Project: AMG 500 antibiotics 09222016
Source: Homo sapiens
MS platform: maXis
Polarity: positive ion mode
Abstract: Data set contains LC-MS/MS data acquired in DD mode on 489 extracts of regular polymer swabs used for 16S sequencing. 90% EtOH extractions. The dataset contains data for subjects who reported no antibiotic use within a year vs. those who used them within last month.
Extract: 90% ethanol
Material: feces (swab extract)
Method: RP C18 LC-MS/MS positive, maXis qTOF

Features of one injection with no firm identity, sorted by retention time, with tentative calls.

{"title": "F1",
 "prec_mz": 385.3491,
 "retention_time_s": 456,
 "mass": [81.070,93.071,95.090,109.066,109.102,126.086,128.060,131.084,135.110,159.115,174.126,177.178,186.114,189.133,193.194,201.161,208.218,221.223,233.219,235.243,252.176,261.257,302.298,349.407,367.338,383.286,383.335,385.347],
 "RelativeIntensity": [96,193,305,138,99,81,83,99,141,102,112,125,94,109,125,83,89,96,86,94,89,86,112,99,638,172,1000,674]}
Mass differences fit H2O to 367.338. Low-mass fragments fit 109.102 C8H13+, 93.071 C7H9+, 81.070 C6H9+.

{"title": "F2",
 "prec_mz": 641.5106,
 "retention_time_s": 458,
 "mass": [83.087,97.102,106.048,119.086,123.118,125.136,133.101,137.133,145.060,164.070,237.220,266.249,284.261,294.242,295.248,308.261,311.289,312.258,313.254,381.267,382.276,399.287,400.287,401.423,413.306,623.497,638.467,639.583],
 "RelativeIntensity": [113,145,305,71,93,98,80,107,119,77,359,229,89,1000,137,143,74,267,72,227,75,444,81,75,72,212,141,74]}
Likely formula C36H68N2O7 ([M+H]+, ion C36H69N2O7+).

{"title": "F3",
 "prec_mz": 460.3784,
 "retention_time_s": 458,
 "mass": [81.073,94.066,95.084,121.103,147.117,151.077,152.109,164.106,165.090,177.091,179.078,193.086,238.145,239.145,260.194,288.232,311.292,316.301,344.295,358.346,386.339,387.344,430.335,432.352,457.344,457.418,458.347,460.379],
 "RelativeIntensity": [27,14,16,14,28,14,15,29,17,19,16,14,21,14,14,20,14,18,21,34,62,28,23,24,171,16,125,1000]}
Ion formula probably C29H50NO3+.

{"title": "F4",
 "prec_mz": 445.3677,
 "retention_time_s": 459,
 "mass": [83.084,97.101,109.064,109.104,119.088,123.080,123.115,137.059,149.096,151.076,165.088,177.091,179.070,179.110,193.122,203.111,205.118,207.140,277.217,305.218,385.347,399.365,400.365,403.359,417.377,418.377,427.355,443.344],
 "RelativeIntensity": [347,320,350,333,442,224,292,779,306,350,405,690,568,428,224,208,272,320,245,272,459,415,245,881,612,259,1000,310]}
Mass differences fit C2H4O2 to 385.347. Low-mass fragments fit 149.096 C10H13O+, 97.101 C7H13+.

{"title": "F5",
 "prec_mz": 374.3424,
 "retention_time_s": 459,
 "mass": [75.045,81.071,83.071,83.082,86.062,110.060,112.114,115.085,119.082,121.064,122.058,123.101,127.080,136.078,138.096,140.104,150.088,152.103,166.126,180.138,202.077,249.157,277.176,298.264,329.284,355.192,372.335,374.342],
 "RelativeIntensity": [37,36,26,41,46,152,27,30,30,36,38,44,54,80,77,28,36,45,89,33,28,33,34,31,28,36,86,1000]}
Ion formula probably C25H44NO+.

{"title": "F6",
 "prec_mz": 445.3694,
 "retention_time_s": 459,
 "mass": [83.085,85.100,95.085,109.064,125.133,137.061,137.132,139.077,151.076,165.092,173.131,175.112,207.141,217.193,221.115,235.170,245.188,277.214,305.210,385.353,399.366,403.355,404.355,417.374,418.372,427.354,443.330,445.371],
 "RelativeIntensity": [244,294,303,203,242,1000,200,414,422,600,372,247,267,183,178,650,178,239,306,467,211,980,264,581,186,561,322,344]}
Ion formula probably C29H49O3+. A better scan would help confirm this.

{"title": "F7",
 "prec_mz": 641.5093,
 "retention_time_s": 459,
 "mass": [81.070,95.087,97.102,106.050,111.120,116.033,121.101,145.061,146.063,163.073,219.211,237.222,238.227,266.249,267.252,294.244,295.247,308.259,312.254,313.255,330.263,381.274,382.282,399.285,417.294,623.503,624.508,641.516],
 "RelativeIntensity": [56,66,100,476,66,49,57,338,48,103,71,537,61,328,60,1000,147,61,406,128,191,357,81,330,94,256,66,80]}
Ion formula C36H69N2O7+; adduct and structure open. Class: Carboxylic acids and derivatives. Confidence 1.00.
Peaks: 81.070: C6H9+ | 97.102: C7H13+ | 106.050: C3H8NO3+ | 116.033: C4H6NO3+ | 121.101: C9H13+ | 145.061: C5H9N2O3+ | 219.211: C16H27+ | 237.222: C16H29O+ | 266.249: C17H32NO+ | 308.259: C19H34NO2+ | 312.254: C18H34NO3+ | 330.263: C18H36NO4+ | 381.274: C21H37N2O4+ | 399.285: C21H39N2O5+ | 417.294: C21H41N2O6+ | 641.516: precursor

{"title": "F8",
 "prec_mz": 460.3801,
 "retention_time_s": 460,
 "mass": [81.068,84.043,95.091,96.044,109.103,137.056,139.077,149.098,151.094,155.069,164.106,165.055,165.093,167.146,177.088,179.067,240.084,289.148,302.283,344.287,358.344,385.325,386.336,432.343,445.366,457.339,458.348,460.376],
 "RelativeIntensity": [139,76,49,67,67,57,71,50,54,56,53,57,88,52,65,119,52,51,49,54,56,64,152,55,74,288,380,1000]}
Ion formula probably C29H50NO3+. A better scan would help confirm this.

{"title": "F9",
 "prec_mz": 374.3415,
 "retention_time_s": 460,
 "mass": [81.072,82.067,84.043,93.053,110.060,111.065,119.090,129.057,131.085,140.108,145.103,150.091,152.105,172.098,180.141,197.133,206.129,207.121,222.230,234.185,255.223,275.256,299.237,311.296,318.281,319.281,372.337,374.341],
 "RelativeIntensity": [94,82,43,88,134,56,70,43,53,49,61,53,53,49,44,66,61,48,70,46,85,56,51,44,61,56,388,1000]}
Low-mass fragments fit 150.091 C9H12NO+, 131.085 C10H11+, 84.043 C4H6NO+.

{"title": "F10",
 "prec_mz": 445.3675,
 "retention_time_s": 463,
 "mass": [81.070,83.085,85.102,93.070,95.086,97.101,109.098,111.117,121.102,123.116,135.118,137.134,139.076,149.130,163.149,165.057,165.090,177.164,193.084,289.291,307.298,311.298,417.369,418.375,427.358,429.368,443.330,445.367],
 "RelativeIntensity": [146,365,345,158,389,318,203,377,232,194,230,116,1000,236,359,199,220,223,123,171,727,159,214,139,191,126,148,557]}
Likely formula C29H48O3 ([M+H]+, ion C29H49O3+). Confidence 0.74.
Peaks: 81.070: C6H9+ | 83.085: C6H11+ | 93.070: C7H9+ | 95.086: C7H11+ | 97.101: C7H13+ | 111.117: C8H15+ | 123.116: C9H15+ | 139.076: C8H11O2+ | 163.149: C12H19+ | 165.090: C10H13O2+ | 307.298: C21H39O+ | 427.358: C29H47O2+ | 445.367: precursor

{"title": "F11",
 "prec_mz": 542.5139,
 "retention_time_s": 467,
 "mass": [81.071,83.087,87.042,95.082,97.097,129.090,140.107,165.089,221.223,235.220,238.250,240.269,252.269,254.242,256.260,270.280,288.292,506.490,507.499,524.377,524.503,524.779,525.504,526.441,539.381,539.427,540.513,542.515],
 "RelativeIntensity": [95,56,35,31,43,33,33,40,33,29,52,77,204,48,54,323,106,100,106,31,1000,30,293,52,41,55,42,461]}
Likely formula C33H67NO4 ([M+H]+, ion C33H68NO4+). A better scan would help confirm this. Confidence 0.93.
Peaks: 81.071: C6H9+ | 240.269: C16H34N+ | 252.269: C17H34N+ | 506.490: C33H64NO2+ | 524.503: C33H66NO3+

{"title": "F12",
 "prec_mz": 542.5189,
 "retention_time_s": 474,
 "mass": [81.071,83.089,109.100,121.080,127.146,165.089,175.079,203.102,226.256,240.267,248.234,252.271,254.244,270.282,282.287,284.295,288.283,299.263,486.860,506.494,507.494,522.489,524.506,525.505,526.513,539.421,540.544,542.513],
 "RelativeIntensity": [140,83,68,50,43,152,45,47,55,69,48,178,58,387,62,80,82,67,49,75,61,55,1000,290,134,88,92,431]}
Mass differences fit H2O to 524.506. Low-mass fragments fit 109.100 C8H13+.

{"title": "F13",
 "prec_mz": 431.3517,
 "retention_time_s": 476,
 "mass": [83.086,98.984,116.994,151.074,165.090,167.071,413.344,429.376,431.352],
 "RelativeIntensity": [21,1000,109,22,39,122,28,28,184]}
Ion formula probably C28H47O3+. A better scan would help confirm this. Some main peaks are unassigned, so the spectrum may be mixed.

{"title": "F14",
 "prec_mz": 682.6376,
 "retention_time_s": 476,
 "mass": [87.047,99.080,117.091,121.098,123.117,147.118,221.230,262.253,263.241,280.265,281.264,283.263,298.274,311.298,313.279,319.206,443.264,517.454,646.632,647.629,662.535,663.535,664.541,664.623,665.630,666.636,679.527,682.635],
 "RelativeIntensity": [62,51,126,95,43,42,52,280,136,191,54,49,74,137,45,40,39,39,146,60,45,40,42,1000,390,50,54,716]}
Likely formula C42H83NO5 ([M+H]+, ion C42H84NO5+). A better scan would help confirm this. Confidence 0.82.
Peaks: 99.080: C6H11O+ | 117.091: C6H13O2+ | 123.117: C9H15+ | 262.253: C18H32N+ | 283.263: C18H35O2+ | 298.274: C18H36NO2+ | 664.623: C42H82NO4+ | 682.635: precursor

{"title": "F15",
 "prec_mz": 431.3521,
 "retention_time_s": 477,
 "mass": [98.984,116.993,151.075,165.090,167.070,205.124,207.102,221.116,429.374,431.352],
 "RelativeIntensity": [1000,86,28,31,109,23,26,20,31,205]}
Ion formula probably C28H47O3+. A better scan would help confirm this. Some main peaks are unassigned, so the spectrum may be mixed.

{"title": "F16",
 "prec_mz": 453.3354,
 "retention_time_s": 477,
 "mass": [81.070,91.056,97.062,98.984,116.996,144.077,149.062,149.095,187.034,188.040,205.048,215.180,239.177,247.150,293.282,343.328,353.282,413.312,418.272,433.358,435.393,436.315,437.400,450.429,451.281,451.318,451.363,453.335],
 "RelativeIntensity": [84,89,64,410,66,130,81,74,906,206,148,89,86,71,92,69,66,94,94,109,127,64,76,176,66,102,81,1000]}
Ion formula probably C30H45O3+. Some main peaks are unassigned, so the spectrum may be mixed.

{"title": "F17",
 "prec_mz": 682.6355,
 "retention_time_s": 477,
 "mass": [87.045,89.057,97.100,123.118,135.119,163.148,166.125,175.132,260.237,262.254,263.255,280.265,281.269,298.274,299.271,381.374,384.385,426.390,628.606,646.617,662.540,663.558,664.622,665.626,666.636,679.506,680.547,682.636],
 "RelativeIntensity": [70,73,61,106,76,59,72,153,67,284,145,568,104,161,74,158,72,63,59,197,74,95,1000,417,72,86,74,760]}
Likely formula C42H83NO5 ([M+H]+, ion C42H84NO5+).

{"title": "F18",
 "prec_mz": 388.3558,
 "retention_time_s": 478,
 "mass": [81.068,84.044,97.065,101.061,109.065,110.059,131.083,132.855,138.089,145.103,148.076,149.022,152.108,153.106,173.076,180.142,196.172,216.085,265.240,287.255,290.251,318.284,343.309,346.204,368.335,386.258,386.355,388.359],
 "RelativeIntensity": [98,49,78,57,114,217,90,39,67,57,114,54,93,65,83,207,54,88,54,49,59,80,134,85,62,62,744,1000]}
Low-mass fragments fit 109.065 C7H9O+, 84.044 C4H6NO+.

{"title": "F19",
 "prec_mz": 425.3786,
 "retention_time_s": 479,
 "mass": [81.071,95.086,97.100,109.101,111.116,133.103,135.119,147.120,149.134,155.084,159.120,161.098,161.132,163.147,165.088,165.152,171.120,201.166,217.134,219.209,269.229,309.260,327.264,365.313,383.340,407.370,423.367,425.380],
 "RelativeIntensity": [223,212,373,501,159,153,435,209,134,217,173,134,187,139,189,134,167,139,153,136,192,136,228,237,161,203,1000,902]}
Low-mass fragments fit 161.132 C12H17+, 109.101 C8H13+, 95.086 C7H11+, 81.071 C6H9+.
